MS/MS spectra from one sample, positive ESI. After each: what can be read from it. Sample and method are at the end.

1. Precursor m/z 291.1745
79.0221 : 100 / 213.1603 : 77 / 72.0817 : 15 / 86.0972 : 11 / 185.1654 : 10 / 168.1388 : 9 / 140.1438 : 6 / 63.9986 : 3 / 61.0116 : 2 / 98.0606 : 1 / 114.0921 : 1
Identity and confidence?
Ranked ion formulas (unconfirmed): C13H27N2O3S+ (93% of fragment height). Top candidate: [M+H]+ of C13H26N2O3S. If C13H27N2O3S+: fragments: 213.1603 C11H21N2O2+, 185.1654 C10H21N2O+, 168.1388 C10H18NO+, 140.1438 C9H18N+, 86.0972 C5H12N+, 79.0221 C2H7OS+, 72.0817 C4H10N+. Eluted at 5.3 min.

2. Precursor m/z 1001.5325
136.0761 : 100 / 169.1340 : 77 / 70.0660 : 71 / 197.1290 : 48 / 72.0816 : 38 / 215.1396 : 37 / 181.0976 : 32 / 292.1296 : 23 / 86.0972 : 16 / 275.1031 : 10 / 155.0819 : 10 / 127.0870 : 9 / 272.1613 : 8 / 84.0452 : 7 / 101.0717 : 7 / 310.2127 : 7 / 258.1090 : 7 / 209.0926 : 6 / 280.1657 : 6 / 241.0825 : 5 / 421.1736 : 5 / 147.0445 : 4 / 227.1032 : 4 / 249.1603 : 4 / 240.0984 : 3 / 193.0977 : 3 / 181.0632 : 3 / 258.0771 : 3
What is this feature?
Likely CC(C)CC(NC(=O)C(NC(=O)C1CCCN1C(=O)C(CCC(=O)O)NC(=O)C(CCC(N)=O)NC(=O)C(N)Cc1ccc(O)cc1)C(C)C)C(=O)NCC(=O)N1CCCC1C(=O)NC(C(=O)O)C(C)C or a close isomer (C47H72N10O14, [M+H]+). Class: Carboxylic acids and derivatives. Estimated probability 0.74. Eluted at 5.3 min.
Structure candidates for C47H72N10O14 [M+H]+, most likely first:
- CC(C)CC(NC(=O)C(NC(=O)C1CCCN1C(=O)C(CCC(=O)O)NC(=O)C(CCC(N)=O)NC(=O)C(N)Cc1ccc(O)cc1)C(C)C)C(=O)NCC(=O)N1CCCC1C(=O)NC(C(=O)O)C(C)C: 74%
- not listed: 26%
Annotated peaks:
- 292.1296 C14H18N3O4+
- 275.1031 C14H15N2O4+
- 272.1613 C12H22N3O4+
- 258.1090 C10H16N3O5+
- 241.0825 C10H13N2O5+
- 227.1032 C10H15N2O4+
- 215.1396 C10H19N2O3+
- 209.0926 C10H13N2O3+
- 197.1290 C10H17N2O2+
- 181.0976 C9H13N2O2+
- 169.1340 C9H17N2O+
- 155.0819 C7H11N2O2+
- 147.0445 C9H7O2+
- 136.0761 C8H10NO+
- 127.0870 C6H11N2O+
- 101.0717 C4H9N2O+
- 86.0972 C5H12N+
- 84.0452 C4H6NO+
- 72.0816 C4H10N+
- 70.0660 C4H8N+

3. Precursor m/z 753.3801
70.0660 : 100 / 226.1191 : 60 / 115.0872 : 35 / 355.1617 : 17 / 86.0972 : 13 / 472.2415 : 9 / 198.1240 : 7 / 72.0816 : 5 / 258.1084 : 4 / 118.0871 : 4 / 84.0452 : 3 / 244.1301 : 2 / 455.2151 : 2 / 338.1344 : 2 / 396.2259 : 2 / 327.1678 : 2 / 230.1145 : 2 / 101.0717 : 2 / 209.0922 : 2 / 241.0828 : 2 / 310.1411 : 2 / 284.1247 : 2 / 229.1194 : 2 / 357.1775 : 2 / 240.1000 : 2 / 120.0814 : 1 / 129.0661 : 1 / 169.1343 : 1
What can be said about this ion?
Ion C33H53N8O12+, likely [M+H]+ of C33H52N8O12; structure open. Class: Polypeptides. Estimated probability 0.78. Eluted at 5.2 min.
Structure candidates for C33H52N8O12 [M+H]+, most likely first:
- CC(C)CC(NC(=O)CNC(=O)C1CCC(=O)N1)C(=O)N1CCCC1C(=O)NC(CCC(N)=O)C(=O)NC(CCC(=O)O)C(=O)NC(C(=O)O)C(C)C (in silico): 6%
- CCC(C)C(NC(=O)CNC(=O)C1CCC(=O)N1)C(=O)N1CCCC1C(=O)NC(CCC(N)=O)C(=O)NC(CCC(=O)O)C(=O)NC(C(=O)O)C(C)C (in silico): 4%
- not listed: 90%
Annotated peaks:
- 226.1191 C10H16N3O3+
- 198.1240 C9H16N3O2+
- 115.0872 C5H11N2O+
- 86.0972 C5H12N+
- 72.0816 C4H10N+
- 70.0660 C4H8N+

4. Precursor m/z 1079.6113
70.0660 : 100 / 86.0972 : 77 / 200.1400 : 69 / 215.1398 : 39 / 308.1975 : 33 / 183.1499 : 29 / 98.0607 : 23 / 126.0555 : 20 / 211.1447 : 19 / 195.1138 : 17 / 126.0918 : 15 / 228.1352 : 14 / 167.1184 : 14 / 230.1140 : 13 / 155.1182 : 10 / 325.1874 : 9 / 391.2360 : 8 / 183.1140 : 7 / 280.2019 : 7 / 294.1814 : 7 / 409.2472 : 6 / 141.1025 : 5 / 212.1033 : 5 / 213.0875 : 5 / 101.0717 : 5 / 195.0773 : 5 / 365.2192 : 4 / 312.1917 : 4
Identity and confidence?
[M+H]+ of C49H82N12O15; a weak lead is CCC(C)C(NC(=O)C(N)CC(N)=O)C(=O)N1CCCC1C(=O)N1CCCC1C(=O)NC(CC(C)C)C(=O)NC(C(=O)NC(CCC(N)=O)C(=O)NC(C(=O)N1CCCC1C(=O)NC(C(=O)O)C(C)C)C(C)O)C(C)O or something close to it. Estimated probability 0.52. Eluted at 5.2 min.
Structure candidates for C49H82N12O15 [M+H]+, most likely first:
- CCC(C)C(NC(=O)C(N)CC(N)=O)C(=O)N1CCCC1C(=O)N1CCCC1C(=O)NC(CC(C)C)C(=O)NC(C(=O)NC(CCC(N)=O)C(=O)NC(C(=O)N1CCCC1C(=O)NC(C(=O)O)C(C)C)C(C)O)C(C)O: 25%
- not listed: 75%
Annotated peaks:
- 308.1975 C16H26N3O3+
- 230.1140 C9H16N3O4+
- 228.1352 C10H18N3O3+
- 215.1398 C10H19N2O3+
- 213.0875 C9H13N2O4+
- 212.1033 C9H14N3O3+
- 211.1447 C11H19N2O2+
- 200.1400 C9H18N3O2+
- 195.1138 C10H15N2O2+
- 195.0773 C9H11N2O3+
- 183.1499 C10H19N2O+
- 183.1140 C9H15N2O2+
- 167.1184 C9H15N2O+
- 155.1182 C8H15N2O+
- 141.1025 C7H13N2O+
- 126.0918 C7H12NO+
- 126.0555 C6H8NO2+
- 101.0717 C4H9N2O+
- 98.0607 C5H8NO+
- 86.0972 C5H12N+
- 70.0660 C4H8N+

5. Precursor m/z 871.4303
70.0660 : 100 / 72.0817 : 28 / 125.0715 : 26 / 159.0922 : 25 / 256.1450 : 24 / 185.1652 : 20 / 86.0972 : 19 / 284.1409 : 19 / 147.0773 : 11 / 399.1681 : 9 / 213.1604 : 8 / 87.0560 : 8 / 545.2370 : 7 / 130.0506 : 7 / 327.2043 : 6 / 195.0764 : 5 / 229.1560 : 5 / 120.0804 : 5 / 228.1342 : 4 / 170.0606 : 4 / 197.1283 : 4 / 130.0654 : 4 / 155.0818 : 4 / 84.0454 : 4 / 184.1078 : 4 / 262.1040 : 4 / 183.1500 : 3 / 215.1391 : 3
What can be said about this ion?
Tentative composition C40H59N10O12+. Estimated probability 0.68. Eluted at 5.1 min.
Annotated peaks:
- 284.1409 C16H18N3O2+
- 256.1450 C15H18N3O+
- 229.1560 C11H21N2O3+
- 228.1342 C10H18N3O3+
- 213.1604 C11H21N2O2+
- 197.1283 C10H17N2O2+
- 195.0764 C9H11N2O3+
- 185.1652 C10H21N2O+
- 170.0606 C11H8NO+
- 159.0922 C10H11N2+
- 147.0773 C5H11N2O3+
- 130.0506 C5H8NO3+
- 125.0715 C6H9N2O+
- 120.0804 C8H10N+
- 87.0560 C3H7N2O+
- 86.0972 C5H12N+
- 72.0817 C4H10N+
- 70.0660 C4H8N+

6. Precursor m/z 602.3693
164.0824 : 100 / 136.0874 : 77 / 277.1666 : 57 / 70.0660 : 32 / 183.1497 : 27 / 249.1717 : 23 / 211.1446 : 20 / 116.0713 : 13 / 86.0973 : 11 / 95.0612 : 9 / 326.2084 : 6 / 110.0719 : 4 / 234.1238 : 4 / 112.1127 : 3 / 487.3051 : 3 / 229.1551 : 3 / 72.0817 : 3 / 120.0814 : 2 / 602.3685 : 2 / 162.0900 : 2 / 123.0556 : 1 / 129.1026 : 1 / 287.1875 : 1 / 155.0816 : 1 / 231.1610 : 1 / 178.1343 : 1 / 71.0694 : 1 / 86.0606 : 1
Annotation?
Fragments with one fitting formula: 136.0874 C7H10N3+, 116.0713 C5H10NO2+, 95.0612 C5H7N2+, 86.0973 C5H12N+, 70.0660 C4H8N+. Eluted at 5.1 min.

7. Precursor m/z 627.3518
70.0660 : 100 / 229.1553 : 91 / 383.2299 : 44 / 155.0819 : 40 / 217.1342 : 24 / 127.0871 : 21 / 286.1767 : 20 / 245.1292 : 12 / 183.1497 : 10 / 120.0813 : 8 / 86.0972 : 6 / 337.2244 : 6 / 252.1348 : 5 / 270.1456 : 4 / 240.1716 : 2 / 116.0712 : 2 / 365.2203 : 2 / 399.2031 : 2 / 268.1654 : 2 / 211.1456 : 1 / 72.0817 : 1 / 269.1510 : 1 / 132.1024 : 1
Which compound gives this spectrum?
Likely Isoleucine, L-prolyl-phenylalanyl-prolylglycyl-prolyl-, CCC(C)C(NC(=O)C1CCCN1C(=O)CNC(=O)C1CCCN1C(=O)C(Cc1ccccc1)NC(=O)C1CCCN1)C(=O)O or a close isomer (C32H46N6O7, [M+H]+). Class: Polypeptides. Estimated probability 0.74. Eluted at 5.2 min.
Structure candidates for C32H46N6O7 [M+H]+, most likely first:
- Isoleucine, L-prolyl-phenylalanyl-prolylglycyl-prolyl-, CCC(C)C(NC(=O)C1CCCN1C(=O)CNC(=O)C1CCCN1C(=O)C(Cc1ccccc1)NC(=O)C1CCCN1)C(=O)O: 74%
- not listed: 26%
Annotated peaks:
- 383.2299 C18H31N4O5+
- 286.1767 C13H24N3O4+
- 252.1348 C12H18N3O3+
- 245.1292 C14H17N2O2+
- 229.1553 C11H21N2O3+
- 217.1342 C13H17N2O+
- 183.1497 C10H19N2O+
- 155.0819 C7H11N2O2+
- 127.0871 C6H11N2O+
- 120.0813 C8H10N+
- 86.0972 C5H12N+
- 70.0660 C4H8N+

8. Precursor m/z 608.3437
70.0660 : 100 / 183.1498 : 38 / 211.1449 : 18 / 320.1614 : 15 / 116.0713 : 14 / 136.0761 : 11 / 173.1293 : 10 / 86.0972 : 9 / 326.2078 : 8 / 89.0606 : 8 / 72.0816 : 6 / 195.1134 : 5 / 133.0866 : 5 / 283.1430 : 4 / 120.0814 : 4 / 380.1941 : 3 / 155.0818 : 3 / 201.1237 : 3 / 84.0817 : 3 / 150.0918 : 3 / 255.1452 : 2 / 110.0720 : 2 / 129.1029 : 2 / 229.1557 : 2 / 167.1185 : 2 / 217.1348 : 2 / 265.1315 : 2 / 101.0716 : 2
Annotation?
Ion C28H46N7O8+, likely [M+H]+ of C28H45N7O8; structure open. Estimated probability 0.77. Eluted at 5.3 min.
Annotated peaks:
- 326.2078 C16H28N3O4+
- 320.1614 C16H22N3O4+
- 211.1449 C11H19N2O2+
- 195.1134 C10H15N2O2+
- 183.1498 C10H19N2O+
- 173.1293 C8H17N2O2+
- 136.0761 C8H10NO+
- 120.0814 C8H10N+
- 116.0713 C5H10NO2+
- 86.0972 C5H12N+
- 72.0816 C4H10N+
- 70.0660 C4H8N+

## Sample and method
Organism: Bifidobacterium longum
Acquired on: Q Exactive
Method: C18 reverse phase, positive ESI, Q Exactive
Strain: ATCC 15697
Treatment: chemical mixture added
Time: 6 h
Extract: methanol-water 1:1
Title: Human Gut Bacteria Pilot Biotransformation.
Tags: biotransformation, hamburger
